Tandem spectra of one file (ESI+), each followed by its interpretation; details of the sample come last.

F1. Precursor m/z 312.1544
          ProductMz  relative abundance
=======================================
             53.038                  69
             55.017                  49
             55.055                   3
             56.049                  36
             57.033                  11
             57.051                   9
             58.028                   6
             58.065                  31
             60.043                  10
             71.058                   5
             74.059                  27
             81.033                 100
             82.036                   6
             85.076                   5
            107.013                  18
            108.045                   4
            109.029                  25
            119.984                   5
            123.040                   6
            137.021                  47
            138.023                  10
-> Candidate ion formulas, none certain: C14H22N3O5+ 0.31. By mass alone: 85.076 C4H9N2+, 74.059 C3H8NO+, 60.043 C2H6NO+, 58.065 C3H8N+, 58.028 C2H4NO+, 57.033 C3H5O+, 56.049 C3H6N+, 55.017 C3H3O+. RT = 0.9 min

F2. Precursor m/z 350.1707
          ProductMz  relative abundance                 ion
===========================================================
             53.038                  37             C4H5+
             54.039                   8
             55.017                  73            C3H3O+
             55.054                  73             C4H7+
             56.012                   9           C2H2NO+
             56.049                  38            C3H6N+
             57.035                  10            C3H5O+
             57.060                   5
             58.065                  30            C3H8N+
             60.043                   6           C2H6NO+
             70.065                   7            C4H8N+
             72.046                   4
             72.081                  27           C4H10N+
             73.085                   8
             81.034                 100            C5H5O+
             84.042                  16
             85.029                   4           C4H5O2+
             85.064                   5            C5H9O+
             98.063                   8
             98.095                  10           C6H12N+
            101.035                   5         C3H5N2O2+
            107.012                  31
            108.017                   9
            109.029                  23           C6H5O2+
            136.039                   8          C7H6NO2+
            137.023                  42           C7H5O3+
            138.024                  10
            194.031                   4
-> Tentative composition C17H24N3O5+. Another ion of the same compound would help confirm this. RT = 0.9 min

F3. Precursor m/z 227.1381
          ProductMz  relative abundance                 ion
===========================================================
             53.037                   8             C4H5+
             54.034                   7            C3H4N+
             55.017                  10            C3H3O+
             56.046                   4
             56.939                   5
             57.057                  15
             58.064                   9            C3H8N+
             59.033                   4
             67.041                   5
             68.048                 100            C4H6N+
             69.053                   9
             77.034                   6
             81.043                   7
             82.061                   4
             86.058                  12           C4H8NO+
             89.037                   4             C7H5+
             96.064                  12
            108.081                   4           C7H10N+
            115.055                   9             C9H7+
            121.071                  15
            126.044                   5
            155.060                   7
-> Tentative composition C11H19N2O3+. Class: Carboxylic acids and derivatives. RT = 1.0 min

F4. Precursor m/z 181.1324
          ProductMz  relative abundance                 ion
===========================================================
             51.020                  12
             54.032                  32            C3H4N+
             65.027                  14
             68.048                 100            C4H6N+
             72.935                   8
             77.037                  17             C6H5+
             79.029                   3
             80.049                  23            C5H6N+
             82.063                  13 C5H8N+ (loss of C5H9NO)
             89.037                  11 C7H5+ (loss of C3H12N2O)
             92.942                   7
-> Ion C10H17N2O+, likely [M+H]+ of C10H16N2O; structure open. RT = 1.0 min.
Ranked candidates for C10H16N2O [M+H]+: C#CCN1CC(C)C(=NO)CC1C: 0.24; 5-(4-cyanobutoxy)pentanenitrile, N#CCCCCOCCCCC#N: 0.04; none of these: 0.72

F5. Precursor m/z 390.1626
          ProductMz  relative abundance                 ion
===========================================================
             53.038                  11             C4H5+
             55.053                 100             C4H7+
             55.934                  96
             56.964                  33
             69.032                  47
             93.957                  44
             96.042                  12         C3H7NNaO+
             96.955                  17
            103.050                  12         C3H7N2O2+
            113.967                  12
            115.054                   6             C9H7+
            121.969                  61
            129.069                  14            C10H9+
            131.052                   4
            135.979                  18
            138.960                  22
            139.086                  19         C7H11N2O+
            145.060                  37         C5H9N2O3+
            145.961                  23
            162.969                  21
            169.063                  23
            197.059                  36
            205.988                  13
            206.987                  11
            214.071                  12         C9H12NO5+
            218.119                   6        C13H16NO2+
-> Tentative composition C17H25N3NaO6+. Another ion of the same compound would help confirm this. RT = 1.0 min

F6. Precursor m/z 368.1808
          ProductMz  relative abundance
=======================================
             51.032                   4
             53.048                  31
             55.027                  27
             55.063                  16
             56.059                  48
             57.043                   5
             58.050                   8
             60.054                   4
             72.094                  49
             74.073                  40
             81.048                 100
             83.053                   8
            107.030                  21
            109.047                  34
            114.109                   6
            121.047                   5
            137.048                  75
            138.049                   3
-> Tentative composition C17H26N3O6+. This scan alone may not settle the call. RT = 1.1 min

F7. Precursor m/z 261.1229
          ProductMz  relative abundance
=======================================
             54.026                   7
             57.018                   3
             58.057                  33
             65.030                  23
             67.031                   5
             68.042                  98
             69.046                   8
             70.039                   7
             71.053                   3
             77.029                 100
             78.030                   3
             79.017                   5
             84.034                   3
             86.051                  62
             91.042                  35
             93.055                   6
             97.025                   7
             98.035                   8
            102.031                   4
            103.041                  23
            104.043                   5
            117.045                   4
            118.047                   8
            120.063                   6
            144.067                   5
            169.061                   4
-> The ion is C14H17N2O3+. This scan alone may not settle the call. Much of the strong signal is not assigned to this ion. RT = 1.1 min

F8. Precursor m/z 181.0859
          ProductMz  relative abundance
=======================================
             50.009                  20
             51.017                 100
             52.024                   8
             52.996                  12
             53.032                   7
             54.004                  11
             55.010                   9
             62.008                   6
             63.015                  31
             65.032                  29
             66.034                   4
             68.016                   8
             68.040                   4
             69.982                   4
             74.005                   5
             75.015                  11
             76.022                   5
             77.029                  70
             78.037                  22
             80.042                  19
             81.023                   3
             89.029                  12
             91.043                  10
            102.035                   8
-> Tentative composition C10H13O3+. Much of the strong signal is not assigned to this ion. RT = 1.1 min

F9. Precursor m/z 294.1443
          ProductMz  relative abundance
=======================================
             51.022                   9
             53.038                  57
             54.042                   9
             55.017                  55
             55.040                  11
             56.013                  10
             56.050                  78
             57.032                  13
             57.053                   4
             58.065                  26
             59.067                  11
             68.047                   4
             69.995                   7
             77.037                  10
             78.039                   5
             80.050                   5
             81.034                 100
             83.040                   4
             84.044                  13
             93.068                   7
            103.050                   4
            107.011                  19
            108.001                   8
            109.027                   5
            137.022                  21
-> Candidate ion formulas, none certain: C14H20N3O4+ 0.54; C12H25NO5P+ 0.30. The first would be C14H19N3O4 as [M+H]+. Under C14H20N3O4+: assigned ions: 137.022 C7H5O3+, 103.050 C3H7N2O2+, 93.068 C7H9+, 84.044 C4H6NO+, 81.034 C5H5O+, 80.050 C5H6N+, 77.037 C6H5+, 58.065 C3H8N+, 56.050 C3H6N+, 56.013 C2H2NO+, 55.017 C3H3O+, 53.038 C4H5+, 51.022 C4H3+. RT = 1.2 min

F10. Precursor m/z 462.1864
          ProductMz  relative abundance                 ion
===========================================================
             55.048                   9
             56.042                  21
             57.026                   3
             58.059                   8
             72.073                  27
             73.056                   4
             73.075                   4
             74.052                   5
             81.024                  15
             84.034                   6
             98.048                   3
             98.085                   8
            107.000                   7
            109.017                  14
            123.031                   5
            137.008                 100           C3H5O6+
            138.011                   6
            192.045                   3
-> Tentative composition C22H28N3O8+. This scan alone may not settle the call. RT = 1.2 min.
Ranked candidates for C22H27N3O8 [M+H]+: CC(O)C(NC(=O)c1cccc(O)c1O)C(=O)NCCCCNC(=O)c1cccc(O)c1O (in silico): 0.08; CC(OC(=O)c1cccc(O)c1O)C(N)C(=O)NCCCCNC(=O)c1cccc(O)c1O (in silico): 0.03; none of these: 0.89

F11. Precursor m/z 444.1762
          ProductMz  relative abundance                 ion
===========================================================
             53.038                  16             C4H5+
             55.018                   6            C3H3O+
             55.054                  10             C4H7+
             56.048                  23            C3H6N+
             57.033                   7            C3H5O+
             58.064                   7            C3H8N+
             72.080                  47           C4H10N+
             74.061                   4
             81.033                  26            C5H5O+
             84.046                   4
             98.094                   6
            107.012                  14
            109.028                  21           C6H5O2+
            136.036                   6
            137.022                 100           C7H5O3+
            138.026                   8
-> Ion C22H26N3O7+, likely [M+H]+ of C22H25N3O7; structure open. RT = 1.2 min.
Ranked candidates for C22H25N3O7 [M+H]+: Photobactin, CC1OC(c2cccc(O)c2O)=NC1C(=O)NCCCCNC(=O)c1cccc(O)c1O: 0.33; none of these: 0.67

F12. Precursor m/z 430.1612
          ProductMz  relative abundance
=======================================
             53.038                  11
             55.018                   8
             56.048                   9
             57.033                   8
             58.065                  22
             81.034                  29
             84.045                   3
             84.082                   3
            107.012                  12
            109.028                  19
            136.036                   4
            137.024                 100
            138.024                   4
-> By mass alone: 81.034 C5H5O+, 58.065 C3H8N+, 57.033 C3H5O+, 56.048 C3H6N+, 55.018 C3H3O+. RT = 1.2 min

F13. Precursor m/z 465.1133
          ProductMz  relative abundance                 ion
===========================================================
             53.037                   3
             55.017                   7            C3H3O+
             60.043                  15           C2H6NO+
             61.051                   3
             70.028                   6           C3H4NO+
             81.033                  16            C5H5O+
            107.012                   3
            109.025                   8
            123.044                 100           C7H7O2+
            124.044                  14
            132.042                   7
            136.038                  10          C7H6NO2+
            137.022                 100           C7H5O3+
            138.026                   5
            150.054                  31          C8H8NO2+
            151.055                   6
            178.047                   6
-> [M+H]+ of C20H20N2O11; best candidate, uncertain: 2,3-dihydroxy-N-benzoylserine dimer, O=C(NC(COC(=O)C(CO)NC(=O)c1cccc(O)c1O)C(=O)O)c1cccc(O)c1O. RT = 1.2 min.
Ranked candidates for C20H20N2O11 [M+H]+: 2,3-dihydroxy-N-benzoylserine dimer, O=C(NC(COC(=O)C(CO)NC(=O)c1cccc(O)c1O)C(=O)O)c1cccc(O)c1O: 0.53; O=C(NC(CO)C(=O)N(C(=O)c1cccc(O)c1O)C(CO)C(=O)O)c1cccc(O)c1O: 0.04; NC(CO)C(=O)OCC(C(=O)O)N(C(=O)c1cccc(O)c1O)C(=O)c1cccc(O)c1O: 0.04; none of these: 0.39

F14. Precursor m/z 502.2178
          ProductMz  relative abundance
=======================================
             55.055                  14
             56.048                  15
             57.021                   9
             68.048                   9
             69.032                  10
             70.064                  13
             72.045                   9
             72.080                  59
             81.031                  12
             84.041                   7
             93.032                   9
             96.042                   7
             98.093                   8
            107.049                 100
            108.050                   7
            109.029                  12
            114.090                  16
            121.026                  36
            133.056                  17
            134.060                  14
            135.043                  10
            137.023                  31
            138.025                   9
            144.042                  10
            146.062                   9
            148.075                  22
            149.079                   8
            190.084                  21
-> By mass alone: 72.080 C4H10N+, 72.045 C3H6NO+, 70.064 C4H8N+, 56.048 C3H6N+, 55.055 C4H7+. RT = 1.3 min

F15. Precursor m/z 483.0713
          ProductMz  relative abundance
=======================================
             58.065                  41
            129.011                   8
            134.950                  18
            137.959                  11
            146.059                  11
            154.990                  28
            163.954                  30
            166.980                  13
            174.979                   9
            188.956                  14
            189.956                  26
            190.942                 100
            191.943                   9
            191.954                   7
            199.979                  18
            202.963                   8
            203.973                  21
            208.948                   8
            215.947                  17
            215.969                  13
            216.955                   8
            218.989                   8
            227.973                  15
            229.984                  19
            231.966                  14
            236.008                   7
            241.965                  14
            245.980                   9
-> Likely inorganic or metal-containing ion. RT = 1.3 min

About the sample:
Organism or sample type: Antarctic bacteria
Acquired on: Agilent QTOF
Preparation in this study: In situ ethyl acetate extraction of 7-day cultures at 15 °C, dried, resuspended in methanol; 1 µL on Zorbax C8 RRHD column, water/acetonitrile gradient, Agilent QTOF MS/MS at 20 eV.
Sample metadata: medium: CGA; treatment: lipopolysaccharide (LPS)
Title: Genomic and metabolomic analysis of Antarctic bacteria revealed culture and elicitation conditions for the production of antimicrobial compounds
Tags: Metabolome, Antarctic, Bacteria
Repository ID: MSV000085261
